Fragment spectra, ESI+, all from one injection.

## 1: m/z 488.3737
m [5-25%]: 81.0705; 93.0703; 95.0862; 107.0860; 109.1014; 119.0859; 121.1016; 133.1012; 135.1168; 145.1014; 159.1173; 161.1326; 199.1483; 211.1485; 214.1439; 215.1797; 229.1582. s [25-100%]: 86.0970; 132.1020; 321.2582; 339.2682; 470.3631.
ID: [M+H-H2O]+ of C30H51NO5; a weak lead is leucinodeoxycholic acid, CC(C)CC(NC(=O)CCC(C)C1CCC2C3CCC4CC(O)CCC4(C)C3CC(O)C12C)C(=O)O or something close to it. Confidence 0.51. RT 303 s.
Peaks: 81.0705 C6H9+ | 86.0970 C5H12N+ | 93.0703 C7H9+ | 95.0862 C7H11+ | 107.0860 C8H11+ | 109.1014 C8H13+ | 119.0859 C9H11+ | 121.1016 C9H13+ | 132.1020 C6H14NO2+ | 133.1012 C10H13+ | 135.1168 C10H15+ | 145.1014 C11H13+ | 159.1173 C12H15+ | 161.1326 C12H17+ | 199.1483 C15H19+ | 211.1485 C16H19+ | 214.1439 C11H20NO3+ | 215.1797 C16H23+ | 229.1582 C16H21O+ | 339.2682 C24H35O+ | 470.3631 C30H48NO3+

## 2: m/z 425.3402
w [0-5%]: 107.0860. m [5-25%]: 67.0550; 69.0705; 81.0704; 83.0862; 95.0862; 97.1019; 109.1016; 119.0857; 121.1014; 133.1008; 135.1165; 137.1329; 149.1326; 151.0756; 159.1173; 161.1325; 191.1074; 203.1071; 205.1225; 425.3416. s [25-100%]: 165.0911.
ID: [M+H]+ of C29H44O2; best candidate, uncertain: alpha-Tocotrienol, CC(C)=CCCC(C)=CCCC(C)=CCCC1(C)CCc2c(C)c(O)c(C)c(C)c2O1. Class: Prenol lipids. Confidence 0.64. RT 307 s.
Peaks: 67.0550 C5H7+ | 69.0705 C5H9+ | 81.0704 C6H9+ | 83.0862 C6H11+ | 95.0862 C7H11+ | 97.1019 C7H13+ | 107.0860 C8H11+ | 109.1016 C8H13+ | 119.0857 C9H11+ | 121.1014 C9H13+ | 133.1008 C10H13+ | 135.1165 C10H15+ | 137.1329 C10H17+ | 149.1326 C11H17+ | 151.0756 C9H11O2+ | 159.1173 C12H15+ | 161.1325 C12H17+ | 165.0911 C10H13O2+ | 191.1074 C12H15O2+ | 203.1071 C13H15O2+ | 205.1225 C13H17O2+ | 425.3416 C29H45O2+ precursor
Possible structures for C29H44O2 [M+H]+ (probability): alpha-Tocotrienol, CC(C)=CCCC(C)=CCCC(C)=CCCC1(C)CCc2c(C)c(O)c(C)c(C)c2O1 0.64 | C=CC(=C(C)CCC=C(C)CCCC(C)C)C1(C)CCc2c(C)c(O)c(C)c(C)c2O1 0.03 | something else 0.33

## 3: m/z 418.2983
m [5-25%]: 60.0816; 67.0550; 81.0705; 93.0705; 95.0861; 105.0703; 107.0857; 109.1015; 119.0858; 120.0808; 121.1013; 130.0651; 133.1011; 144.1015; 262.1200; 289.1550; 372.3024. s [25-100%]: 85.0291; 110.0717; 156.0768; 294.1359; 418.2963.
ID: Low-mass fragments fit 156.0768 C6H10N3O2+, 133.1011 C10H13+, 130.0651 C9H8N+, 121.1013 C9H13+, 120.0808 C8H10N+, 119.0858 C9H11+, 110.0717 C5H8N3+, 109.1015 C8H13+, 107.0857 C8H11+, 105.0703 C8H9+, 95.0861 C7H11+, 93.0705 C7H9+, 85.0291 C4H5O2+, 81.0705 C6H9+, 67.0550 C5H7+, 60.0816 C3H10N+. RT 290 s.

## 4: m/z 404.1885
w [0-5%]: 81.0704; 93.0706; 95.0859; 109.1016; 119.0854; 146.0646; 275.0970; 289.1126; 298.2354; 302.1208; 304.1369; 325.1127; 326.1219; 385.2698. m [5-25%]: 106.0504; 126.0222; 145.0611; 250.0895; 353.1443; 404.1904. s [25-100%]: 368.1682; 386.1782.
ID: Mass differences fit H2O to 386.1782, 2 H2O to 368.1682. Tentative formulas, best first: C22H30NO4S+ 0.56. Top candidate: [M+H]+ of C22H29NO4S. Assuming C22H30NO4S+: assigned ions: 386.1782 C22H28NO3S+, 368.1682 C22H26NO2S+, 326.1219 C19H20NO2S+, 250.0895 C13H16NO2S+, 126.0222 C2H8NO3S+, 106.0504 C3H8NO3+. RT 288 s.

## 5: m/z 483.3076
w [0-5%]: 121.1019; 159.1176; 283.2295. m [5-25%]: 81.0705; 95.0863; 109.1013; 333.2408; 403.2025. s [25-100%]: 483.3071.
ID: Best ion formula, uncertain: C28H44NaO5+. Another ion of the same compound would help confirm this. Confidence 0.65. RT 304 s.
Peaks: 81.0705 C6H9+ | 95.0863 C7H11+ | 109.1013 C8H13+ | 121.1019 C9H13+ | 159.1176 C12H15+ | 333.2408 C19H34NaO3+ | 483.3071 C28H44NaO5+ precursor

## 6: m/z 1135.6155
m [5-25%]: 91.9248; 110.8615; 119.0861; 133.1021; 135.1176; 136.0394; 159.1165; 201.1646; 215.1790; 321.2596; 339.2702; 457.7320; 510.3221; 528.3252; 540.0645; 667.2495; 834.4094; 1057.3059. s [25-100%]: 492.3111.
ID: Low-mass fragments fit 159.1165 C12H15+, 135.1176 C10H15+, 133.1021 C10H13+, 119.0861 C9H11+. RT 302 s.

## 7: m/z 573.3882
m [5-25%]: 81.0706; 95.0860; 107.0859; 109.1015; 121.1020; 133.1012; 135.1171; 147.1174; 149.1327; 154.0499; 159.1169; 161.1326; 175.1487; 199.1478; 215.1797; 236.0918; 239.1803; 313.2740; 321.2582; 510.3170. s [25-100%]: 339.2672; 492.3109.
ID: C33H53N2O6+; most likely C33H49NO6 as [M+NH4]+. No structure assigned. Class: Steroids and steroid derivatives. Confidence 0.71. RT 301 s.
Peaks: 81.0706 C6H9+ | 95.0860 C7H11+ | 107.0859 C8H11+ | 109.1015 C8H13+ | 121.1020 C9H13+ | 133.1012 C10H13+ | 135.1171 C10H15+ | 147.1174 C11H15+ | 149.1327 C11H17+ | 154.0499 C7H8NO3+ | 159.1169 C12H15+ | 161.1326 C12H17+ | 175.1487 C13H19+ | 199.1478 C15H19+ | 215.1797 C16H23+ | 236.0918 C12H14NO4+ | 239.1803 C18H23+ | 313.2740 C19H37O3+ | 321.2582 C24H33+ | 492.3109 C31H42NO4+

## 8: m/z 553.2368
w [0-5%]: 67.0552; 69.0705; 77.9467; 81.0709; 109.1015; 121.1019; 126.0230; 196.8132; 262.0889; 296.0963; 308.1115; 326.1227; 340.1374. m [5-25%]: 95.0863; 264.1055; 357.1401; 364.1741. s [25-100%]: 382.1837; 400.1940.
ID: Low-mass fragments fit 95.0863 C7H11+. Tentative formulas, best first: C30H37N2O6S+ 0.14. RT 319 s.

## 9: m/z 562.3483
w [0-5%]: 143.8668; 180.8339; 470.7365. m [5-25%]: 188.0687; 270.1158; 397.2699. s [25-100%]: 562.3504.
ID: Best ion formula, uncertain: C33H49NNaO5+. A better scan would help confirm this. RT 306 s.

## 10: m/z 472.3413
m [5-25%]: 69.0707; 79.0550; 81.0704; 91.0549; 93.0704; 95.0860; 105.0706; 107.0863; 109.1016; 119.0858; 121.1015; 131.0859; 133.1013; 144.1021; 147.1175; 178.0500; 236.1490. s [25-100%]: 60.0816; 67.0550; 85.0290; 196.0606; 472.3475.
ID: Low-mass fragments fit 147.1175 C11H15+, 144.1021 C7H14NO2+, 133.1013 C10H13+, 131.0859 C10H11+, 121.1015 C9H13+, 119.0858 C9H11+, 109.1016 C8H13+, 107.0863 C8H11+, 105.0706 C8H9+, 95.0860 C7H11+, 93.0704 C7H9+, 91.0549 C7H7+, 85.0290 C4H5O2+, 81.0704 C6H9+, 79.0550 C6H7+, 67.0550 C5H7+. RT 318 s.

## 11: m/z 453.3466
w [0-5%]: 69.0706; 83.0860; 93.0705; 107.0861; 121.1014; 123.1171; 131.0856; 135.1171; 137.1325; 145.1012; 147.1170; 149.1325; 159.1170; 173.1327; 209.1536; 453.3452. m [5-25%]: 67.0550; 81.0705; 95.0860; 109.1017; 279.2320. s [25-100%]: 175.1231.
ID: Best ion formula, uncertain: C29H45N2O2+. Confidence 0.82. RT 301 s.
Peaks: 67.0550 C5H7+ | 81.0705 C6H9+ | 95.0860 C7H11+ | 109.1017 C8H13+ | 123.1171 C9H15+ | 175.1231 C11H15N2+ | 279.2320 C18H31O2+ | 453.3452 C29H45N2O2+ precursor

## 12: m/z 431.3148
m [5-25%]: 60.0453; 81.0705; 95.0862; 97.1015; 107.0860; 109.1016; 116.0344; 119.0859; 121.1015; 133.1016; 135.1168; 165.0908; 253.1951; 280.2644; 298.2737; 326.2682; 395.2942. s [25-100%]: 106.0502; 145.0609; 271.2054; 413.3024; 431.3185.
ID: Best ion formula, uncertain: C27H43O4+. A better scan would help confirm this. Much of the strong signal is not assigned to this ion. RT 313 s.

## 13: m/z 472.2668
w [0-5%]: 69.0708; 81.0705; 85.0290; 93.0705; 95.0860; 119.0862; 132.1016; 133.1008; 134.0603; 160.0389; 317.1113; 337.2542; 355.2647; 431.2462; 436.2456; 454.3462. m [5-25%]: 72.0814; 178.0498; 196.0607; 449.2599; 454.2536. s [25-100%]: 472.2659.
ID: Best ion formula, uncertain: C25H39NNaO6+. Confidence 0.52. RT 293 s.
Peaks: 69.0708 C5H9+ | 72.0814 C4H10N+ | 81.0705 C6H9+ | 85.0290 C4H5O2+ | 93.0705 C7H9+ | 95.0860 C7H11+ | 119.0862 C9H11+ | 132.1016 C6H14NO2+ | 133.1008 C10H13+ | 134.0603 C8H8NO+ | 160.0389 C9H6NO2+ | 178.0498 C9H8NO3+ | 196.0607 C9H10NO4+ | 337.2542 C24H33O+ | 355.2647 C24H35O2+ | 472.2659 C25H39NNaO6+ precursor

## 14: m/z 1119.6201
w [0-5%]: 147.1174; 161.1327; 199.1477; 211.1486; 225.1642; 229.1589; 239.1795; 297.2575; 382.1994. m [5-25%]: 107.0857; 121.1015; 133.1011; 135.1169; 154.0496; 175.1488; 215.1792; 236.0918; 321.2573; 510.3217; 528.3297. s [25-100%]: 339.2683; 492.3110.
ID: Low-mass fragments fit 135.1169 C10H15+, 133.1011 C10H13+, 121.1015 C9H13+, 107.0857 C8H11+. RT 299 s.

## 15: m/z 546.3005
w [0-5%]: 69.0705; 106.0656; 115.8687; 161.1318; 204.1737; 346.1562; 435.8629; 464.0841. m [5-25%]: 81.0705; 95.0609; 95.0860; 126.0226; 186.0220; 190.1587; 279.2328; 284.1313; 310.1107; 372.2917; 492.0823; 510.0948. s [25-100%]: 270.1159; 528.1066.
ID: Low-mass fragments fit 95.0860 C7H11+, 95.0609 C5H7N2+, 81.0705 C6H9+. RT 319 s.

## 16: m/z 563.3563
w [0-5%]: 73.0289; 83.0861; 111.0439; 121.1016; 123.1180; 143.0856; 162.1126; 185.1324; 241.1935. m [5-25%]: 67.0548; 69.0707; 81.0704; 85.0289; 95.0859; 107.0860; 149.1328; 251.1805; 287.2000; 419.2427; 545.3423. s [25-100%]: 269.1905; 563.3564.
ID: Low-mass fragments fit 162.1126 C7H16NO3+, 149.1328 C11H17+, 143.0856 C11H11+, 121.1016 C9H13+, 107.0860 C8H11+, 95.0859 C7H11+, 85.0289 C4H5O2+, 83.0861 C6H11+, 81.0704 C6H9+, 73.0289 C3H5O2+, 69.0707 C5H9+, 67.0548 C5H7+. Tentative formulas, best first: C27H51N2O10+ 0.10. RT 290 s.

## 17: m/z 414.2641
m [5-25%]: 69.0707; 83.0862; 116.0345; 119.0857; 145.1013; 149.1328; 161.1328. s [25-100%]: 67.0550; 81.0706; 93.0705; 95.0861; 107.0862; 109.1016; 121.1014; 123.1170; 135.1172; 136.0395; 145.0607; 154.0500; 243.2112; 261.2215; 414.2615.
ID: A weak lead: FA 18:3 amide of 5-aminosalicylic acid, C25H35NO4, [M+H]+. Confidence 0.52. RT 319 s.
Peaks: 67.0550 C5H7+ | 69.0707 C5H9+ | 81.0706 C6H9+ | 83.0862 C6H11+ | 93.0705 C7H9+ | 95.0861 C7H11+ | 107.0862 C8H11+ | 109.1016 C8H13+ | 116.0345 C4H6NO3+ | 119.0857 C9H11+ | 121.1014 C9H13+ | 123.1170 C9H15+ | 135.1172 C10H15+ | 136.0395 C7H6NO2+ | 145.1013 C11H13+ | 149.1328 C11H17+ | 154.0500 C7H8NO3+ | 161.1328 C12H17+ | 243.2112 C18H27+ | 261.2215 C18H29O+ | 414.2615 C25H36NO4+ precursor

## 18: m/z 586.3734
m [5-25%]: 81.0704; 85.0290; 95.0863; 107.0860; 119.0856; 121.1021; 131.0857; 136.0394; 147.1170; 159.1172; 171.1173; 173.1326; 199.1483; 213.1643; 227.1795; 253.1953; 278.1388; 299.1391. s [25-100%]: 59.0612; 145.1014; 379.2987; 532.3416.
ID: C34H52NO7+; most likely C34H51NO7 as [M+H]+. No structure assigned. Class: Steroids and steroid derivatives. Confidence 0.90. RT 299 s.
Peaks: 81.0704 C6H9+ | 85.0290 C4H5O2+ | 95.0863 C7H11+ | 107.0860 C8H11+ | 119.0856 C9H11+ | 121.1021 C9H13+ | 131.0857 C10H11+ | 136.0394 C7H6NO2+ | 145.1014 C11H13+ | 147.1170 C11H15+ | 159.1172 C12H15+ | 171.1173 C13H15+ | 173.1326 C13H17+ | 199.1483 C15H19+ | 213.1643 C16H21+ | 227.1795 C17H23+ | 253.1953 C19H25+ | 278.1388 C15H20NO4+ | 532.3416 C34H46NO4+

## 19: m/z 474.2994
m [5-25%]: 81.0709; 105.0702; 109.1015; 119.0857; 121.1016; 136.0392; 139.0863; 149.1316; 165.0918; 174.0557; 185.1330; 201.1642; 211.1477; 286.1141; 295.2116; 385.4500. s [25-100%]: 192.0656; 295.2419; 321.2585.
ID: Low-mass fragments fit 165.0918 C10H13O2+, 121.1016 C9H13+, 119.0857 C9H11+, 109.1015 C8H13+, 105.0702 C8H9+. RT 302 s.

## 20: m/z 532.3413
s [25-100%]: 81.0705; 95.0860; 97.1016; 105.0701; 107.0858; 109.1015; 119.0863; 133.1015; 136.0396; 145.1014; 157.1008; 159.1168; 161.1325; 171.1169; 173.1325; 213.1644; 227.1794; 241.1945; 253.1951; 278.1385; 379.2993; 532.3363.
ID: Tentative formulas, best first: C34H46NO4+ 0.52. Assuming C34H46NO4+: main product ions: 379.2993 C27H39O+, 278.1385 C15H20NO4+, 253.1951 C19H25+, 227.1794 C17H23+, 213.1644 C16H21+, 173.1325 C13H17+, 171.1169 C13H15+, 161.1325 C12H17+, 159.1168 C12H15+, 157.1008 C12H13+, 145.1014 C11H13+, 136.0396 C7H6NO2+, 133.1015 C10H13+, 119.0863 C9H11+, 109.1015 C8H13+, 107.0858 C8H11+, 105.0701 C8H9+, 97.1016 C7H13+, 95.0860 C7H11+, 81.0705 C6H9+. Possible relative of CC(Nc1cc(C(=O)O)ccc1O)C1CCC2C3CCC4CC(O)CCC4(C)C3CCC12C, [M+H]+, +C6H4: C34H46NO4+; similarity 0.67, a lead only. RT 299 s.

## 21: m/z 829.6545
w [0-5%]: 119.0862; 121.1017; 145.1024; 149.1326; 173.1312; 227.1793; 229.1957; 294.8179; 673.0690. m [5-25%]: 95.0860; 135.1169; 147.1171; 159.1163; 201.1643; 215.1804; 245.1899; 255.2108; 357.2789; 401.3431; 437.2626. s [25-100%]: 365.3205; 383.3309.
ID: Low-mass fragments fit 147.1171 C11H15+, 135.1169 C10H15+, 95.0860 C7H11+. RT 297 s.

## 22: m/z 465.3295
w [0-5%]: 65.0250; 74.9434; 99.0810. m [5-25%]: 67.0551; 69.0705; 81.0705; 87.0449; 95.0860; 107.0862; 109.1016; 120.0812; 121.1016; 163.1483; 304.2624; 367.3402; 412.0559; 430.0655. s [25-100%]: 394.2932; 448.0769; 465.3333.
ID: Low-mass fragments fit 163.1483 C12H19+, 121.1016 C9H13+, 120.0812 C8H10N+, 109.1016 C8H13+, 107.0862 C8H11+, 99.0810 C6H11O+, 95.0860 C7H11+, 87.0449 C4H7O2+, 81.0705 C6H9+, 69.0705 C5H9+. RT 312 s.

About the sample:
Sample origin: Homo sapiens
Instrument: Q Exactive
Treatment: anti-inflammatory diet
Material: feces
Time: visit T3
Method: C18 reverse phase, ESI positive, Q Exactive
Clinical group: rheumatoid arthritis
Extract: methanol-water (1:1)
Dataset: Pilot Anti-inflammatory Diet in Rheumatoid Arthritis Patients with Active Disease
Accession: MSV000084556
